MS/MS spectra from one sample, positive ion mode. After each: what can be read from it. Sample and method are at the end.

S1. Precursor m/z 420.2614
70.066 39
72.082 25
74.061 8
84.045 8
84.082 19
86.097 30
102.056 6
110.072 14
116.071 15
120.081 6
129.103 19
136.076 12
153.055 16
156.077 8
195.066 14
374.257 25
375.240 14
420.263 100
Neutral losses: CH3NO to 375.240, CH2O2 to 374.257. Tentative formulas, best first: C21H34N5O4+ (100% of fragment height). If right, neutral C21H33N5O4, [M+H]+. If C21H34N5O4+: fragment formulas: 374.257 C20H32N5O2+, 86.097 C5H12N+, 72.082 C4H10N+, 70.066 C4H8N+. Retention 544 s.

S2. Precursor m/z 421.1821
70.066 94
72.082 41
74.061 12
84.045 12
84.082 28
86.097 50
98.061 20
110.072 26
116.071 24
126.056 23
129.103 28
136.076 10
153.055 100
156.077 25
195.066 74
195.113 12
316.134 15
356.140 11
Small ions: 86.097 C5H12N+, 72.082 C4H10N+, 70.066 C4H8N+. Commonly read as 86.097 (leucine or isoleucine immonium), 70.066 (proline immonium), though other structures fit. Retention 545 s.

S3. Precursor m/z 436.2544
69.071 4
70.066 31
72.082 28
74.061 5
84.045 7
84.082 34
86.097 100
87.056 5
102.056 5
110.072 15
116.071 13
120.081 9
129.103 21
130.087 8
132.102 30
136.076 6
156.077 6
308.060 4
Small ions: 86.097 C5H12N+, 84.082 C5H10N+, 70.066 C4H8N+. Commonly read as 86.097 (leucine or isoleucine immonium), 84.082 (lysine or pipecolate immonium), 70.066 (proline immonium), though other structures fit. Retention 545 s.

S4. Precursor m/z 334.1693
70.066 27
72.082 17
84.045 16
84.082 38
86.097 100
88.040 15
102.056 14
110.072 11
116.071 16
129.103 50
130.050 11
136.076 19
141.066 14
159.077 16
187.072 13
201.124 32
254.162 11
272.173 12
Small ions: 86.097 C5H12N+, 84.082 C5H10N+, 70.066 C4H8N+. Commonly read as 86.097 (leucine or isoleucine immonium), 84.082 (lysine or pipecolate immonium), 70.066 (proline immonium), though other structures fit. Retention 545 s.

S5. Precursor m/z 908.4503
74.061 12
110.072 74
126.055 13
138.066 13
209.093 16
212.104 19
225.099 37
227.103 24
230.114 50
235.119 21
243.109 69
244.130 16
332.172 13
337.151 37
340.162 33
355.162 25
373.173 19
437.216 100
Small ions: 138.066 C6H8N3O+, 110.072 C5H8N3+, 74.061 C3H8NO+. Commonly read as 110.072 (histidine immonium), though other structures fit. Retention 546 s.

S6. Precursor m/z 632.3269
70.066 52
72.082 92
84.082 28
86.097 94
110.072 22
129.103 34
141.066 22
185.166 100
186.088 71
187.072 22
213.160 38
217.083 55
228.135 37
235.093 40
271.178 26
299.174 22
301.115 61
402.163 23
Small ions: 86.097 C5H12N+, 72.082 C4H10N+, 70.066 C4H8N+. Commonly read as 86.097 (leucine or isoleucine immonium), 70.066 (proline immonium), though other structures fit. Retention 546 s.

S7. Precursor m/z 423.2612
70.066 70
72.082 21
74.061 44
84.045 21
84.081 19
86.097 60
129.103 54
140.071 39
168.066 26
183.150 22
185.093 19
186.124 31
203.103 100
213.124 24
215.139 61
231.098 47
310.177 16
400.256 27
Assigned ions: 215.139 C10H19N2O3+, 203.103 C8H15N2O4+, 86.097 C5H12N+, 70.066 C4H8N+. Tentatively CC(C)CC(NC(=O)C1CCCN1C(=O)C1CCCN1)C(=O)N1CCCC1C(=O)O or a related isomer (C21H34N4O5, [M+H]+). Class: Polypeptides. Confidence 0.50. Retention 547 s.

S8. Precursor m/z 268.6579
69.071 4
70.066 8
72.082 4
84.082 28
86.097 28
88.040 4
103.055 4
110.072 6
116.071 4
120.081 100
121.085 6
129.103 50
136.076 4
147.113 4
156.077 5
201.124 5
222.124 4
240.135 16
Not annotated. Retention 547 s.

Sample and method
Organism: Mus musculus
Acquired on: Q-Exactive
Study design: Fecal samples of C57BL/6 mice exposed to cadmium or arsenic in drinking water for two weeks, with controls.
Time: 2 weeks exposure
Strain: C57BL/6
Medium: drinking water
Method: nanoLC Q-Exactive positive DDA
Material: feces
Title: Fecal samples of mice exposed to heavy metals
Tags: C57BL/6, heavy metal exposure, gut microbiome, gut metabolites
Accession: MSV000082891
